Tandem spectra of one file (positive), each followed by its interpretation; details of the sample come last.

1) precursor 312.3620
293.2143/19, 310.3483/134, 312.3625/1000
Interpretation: Ion formula probably C21H46N+. A better scan would help confirm this. Retention time: 408 s.

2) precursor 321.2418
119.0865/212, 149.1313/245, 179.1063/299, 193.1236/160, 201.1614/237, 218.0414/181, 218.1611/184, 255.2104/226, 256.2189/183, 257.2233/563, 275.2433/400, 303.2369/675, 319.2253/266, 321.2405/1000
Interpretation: Ion C20H33O3+, likely [M+H]+ of C20H32O3; structure open. Retention time: 373 s.
Structure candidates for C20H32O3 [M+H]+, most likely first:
- CC1(C)CCCC2(C)C1CCC13COC(=O)C(CCC21)C3CO 0.09
- mulinolic acid, CC(C)C1CCC2C3C=CC(C)(O)CCC3(C)CCC12C(=O)O 0.03
- none of these 0.88
Fragment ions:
- 321.2405 = C20H33O3+ (precursor)
- 257.2233 = C19H29+
- 255.2104 = C19H27+
- 201.1614 = C15H21+
- 193.1236 = C12H17O2+
- 179.1063 = C11H15O2+
- 149.1313 = C11H17+
- 119.0865 = C9H11+

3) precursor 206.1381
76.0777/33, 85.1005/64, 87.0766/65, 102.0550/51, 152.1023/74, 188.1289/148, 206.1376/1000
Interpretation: Tentatively Dexpanthenol, CC(C)(CO)C(O)C(=O)NCCCO (C9H19NO4, [M+H]+). Retention time: 407 s.
Structure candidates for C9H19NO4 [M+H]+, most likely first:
- Dexpanthenol, CC(C)(CO)C(O)C(=O)NCCCO 0.61
- 2-(hydroxymethyl)-6-propylpiperidine-3,4,5-triol, CCCC1NC(CO)C(O)C(O)C1O 0.06
- 2-propylazepane-3,4,5,6-tetrol, CCCC1NCC(O)C(O)C(O)C1O 0.05
- none of these 0.28
Fragment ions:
- 206.1376 = C9H20NO4+ (precursor)
- 188.1289 = C9H18NO3+
- 102.0550 = C4H8NO2+
- 85.1005 = C6H13+

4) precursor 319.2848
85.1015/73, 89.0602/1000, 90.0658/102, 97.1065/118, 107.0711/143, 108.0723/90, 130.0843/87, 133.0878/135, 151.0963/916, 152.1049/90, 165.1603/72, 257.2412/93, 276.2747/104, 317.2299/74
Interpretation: Small ions: 89.0602 C4H9O2+, 85.1015 C6H13+. Possible markers: 89.0602 (polyethylene glycol unit). Ranked ion formulas (unconfirmed): C18H39O4+ (44% of fragment height). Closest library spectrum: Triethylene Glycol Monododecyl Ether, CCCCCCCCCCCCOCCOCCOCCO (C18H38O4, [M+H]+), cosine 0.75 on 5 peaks; too weak to name it. Retention time: 404 s.

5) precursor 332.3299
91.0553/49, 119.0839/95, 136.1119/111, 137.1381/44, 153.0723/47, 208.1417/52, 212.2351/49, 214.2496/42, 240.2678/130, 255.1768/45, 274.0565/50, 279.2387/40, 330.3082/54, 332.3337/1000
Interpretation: Ion formula probably C23H42N+. Retention time: 376 s.

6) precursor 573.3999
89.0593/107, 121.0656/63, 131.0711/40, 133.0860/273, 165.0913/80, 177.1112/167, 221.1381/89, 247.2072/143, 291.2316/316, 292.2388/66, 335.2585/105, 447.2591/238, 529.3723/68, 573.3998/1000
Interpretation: Ion C31H57O9+, likely [M+H]+ of C31H56O9; structure open. Retention time: 389 s.
Structure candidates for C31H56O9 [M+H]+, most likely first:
- CCCCCCC(C)(C)c1ccc(OCCOCCOCCOCCOCCOCCOCCOCCO)cc1 0.18
- CCCCCCCCCc1ccc(OCCOCCOCCOCCOCCOCCOCCOCCO)cc1 0.15
- none of these 0.67
Fragment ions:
- 573.3998 = C31H57O9+ (precursor)
- 529.3723 = C29H53O8+
- 447.2591 = C22H39O9+
- 335.2585 = C21H35O3+
- 291.2316 = C19H31O2+
- 247.2072 = C17H27O+
- 165.0913 = C10H13O2+
- 131.0711 = C6H11O3+
- 121.0656 = C8H9O+

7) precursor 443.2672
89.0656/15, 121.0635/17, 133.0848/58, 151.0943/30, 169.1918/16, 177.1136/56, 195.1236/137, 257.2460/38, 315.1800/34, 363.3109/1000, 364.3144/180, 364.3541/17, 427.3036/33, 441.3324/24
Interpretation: [M+H]+ of C20H42O8S; probably CCCCCCCCCCCCOCCOCCOCCOCCOS(=O)(=O)O or a near isomer. Likely class: Organic sulfuric acids and derivatives. Retention time: 374 s.
Structure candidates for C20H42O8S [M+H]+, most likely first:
- CCCCCCCCCCCCOCCOCCOCCOCCOS(=O)(=O)O 0.74
- none of these 0.26
Fragment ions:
- 363.3109 = C20H43O5+
- 195.1236 = C8H19O5+
- 177.1136 = C8H17O4+
- 133.0848 = C6H13O3+

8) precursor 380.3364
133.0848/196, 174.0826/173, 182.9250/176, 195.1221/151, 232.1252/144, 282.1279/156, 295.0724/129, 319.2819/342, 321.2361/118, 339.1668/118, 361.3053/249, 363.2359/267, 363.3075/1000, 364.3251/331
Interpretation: [M+NH4]+ of C20H42O5; probably 3,6,9,12-Tetraoxatetracosan-1-ol, CCCCCCCCCCCCOCCOCCOCCOCCO or a near isomer. Some main peaks are unassigned, so the spectrum may be mixed. Retention time: 406 s.

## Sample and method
Organism or sample type: Homo sapiens
Acquired on: maXis
Preparation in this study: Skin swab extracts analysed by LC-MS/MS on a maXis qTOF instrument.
Material: skin swab extract
Title: skin swabs
